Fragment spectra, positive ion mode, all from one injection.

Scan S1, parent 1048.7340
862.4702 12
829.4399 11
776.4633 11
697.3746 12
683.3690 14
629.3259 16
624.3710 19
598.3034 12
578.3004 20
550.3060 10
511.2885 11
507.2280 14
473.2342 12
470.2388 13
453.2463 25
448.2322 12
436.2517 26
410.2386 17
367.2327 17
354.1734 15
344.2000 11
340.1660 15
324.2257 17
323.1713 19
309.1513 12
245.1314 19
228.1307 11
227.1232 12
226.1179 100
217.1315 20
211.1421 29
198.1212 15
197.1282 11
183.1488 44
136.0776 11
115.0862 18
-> Fragments with one fitting formula: 115.0862 C5H11N2O+. Formula: undetermined. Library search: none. Observed at 5.0 min.

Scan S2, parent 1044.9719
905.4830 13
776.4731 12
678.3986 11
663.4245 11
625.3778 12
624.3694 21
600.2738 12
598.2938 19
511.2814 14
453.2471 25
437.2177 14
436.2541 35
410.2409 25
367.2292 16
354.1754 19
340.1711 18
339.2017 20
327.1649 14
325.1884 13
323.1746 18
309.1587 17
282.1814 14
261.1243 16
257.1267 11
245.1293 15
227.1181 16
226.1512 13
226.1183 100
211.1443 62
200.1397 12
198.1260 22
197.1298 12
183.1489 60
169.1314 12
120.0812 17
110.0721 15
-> Fragments with one fitting formula: 120.0812 C8H10N+. Often a marker: 120.0812 (phenylalanine immonium); isomers are possible. Formula: undetermined. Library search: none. Observed at 5.0 min.

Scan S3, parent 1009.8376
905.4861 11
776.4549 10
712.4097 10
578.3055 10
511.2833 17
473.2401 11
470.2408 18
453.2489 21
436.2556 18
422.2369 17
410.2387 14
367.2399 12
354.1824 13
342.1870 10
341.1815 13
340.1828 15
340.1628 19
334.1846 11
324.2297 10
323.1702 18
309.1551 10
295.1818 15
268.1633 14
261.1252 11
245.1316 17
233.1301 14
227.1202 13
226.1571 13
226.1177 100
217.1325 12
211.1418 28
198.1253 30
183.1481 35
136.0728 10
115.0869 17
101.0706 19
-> Fragments with one fitting formula: 115.0869 C5H11N2O+, 101.0706 C4H9N2O+. Formula: undetermined. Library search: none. Observed at 5.1 min.

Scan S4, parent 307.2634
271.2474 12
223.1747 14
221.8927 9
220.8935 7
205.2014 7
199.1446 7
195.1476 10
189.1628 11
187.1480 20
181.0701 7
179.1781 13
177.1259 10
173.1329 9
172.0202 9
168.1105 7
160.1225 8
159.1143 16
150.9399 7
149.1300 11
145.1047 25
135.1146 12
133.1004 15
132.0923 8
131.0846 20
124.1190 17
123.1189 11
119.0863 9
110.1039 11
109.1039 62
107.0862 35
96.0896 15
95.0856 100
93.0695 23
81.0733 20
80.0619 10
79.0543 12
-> Composition C20H35O2+; not identified further. Much of the strong signal is not assigned to this ion. Observed at 8.3 min.

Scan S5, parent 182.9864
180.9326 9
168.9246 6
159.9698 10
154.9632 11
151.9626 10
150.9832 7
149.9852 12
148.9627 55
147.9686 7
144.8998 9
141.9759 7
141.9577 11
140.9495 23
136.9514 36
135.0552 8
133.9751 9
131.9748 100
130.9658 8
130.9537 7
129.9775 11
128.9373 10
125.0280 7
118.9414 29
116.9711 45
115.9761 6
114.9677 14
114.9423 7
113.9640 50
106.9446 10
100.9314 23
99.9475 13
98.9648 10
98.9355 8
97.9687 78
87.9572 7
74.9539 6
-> Reads as inorganic or metal-containing ion. Confidence 0.80. Observed at 12.4 min.

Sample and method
Sample origin: Homo sapiens
Mass spectrometer: maXis
Study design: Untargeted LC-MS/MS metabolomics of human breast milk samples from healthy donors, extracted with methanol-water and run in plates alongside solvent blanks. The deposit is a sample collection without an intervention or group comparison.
Extract: methanol-water (4:1)
Method: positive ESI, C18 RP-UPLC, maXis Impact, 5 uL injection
Clinical group: healthy
Material: breast milk
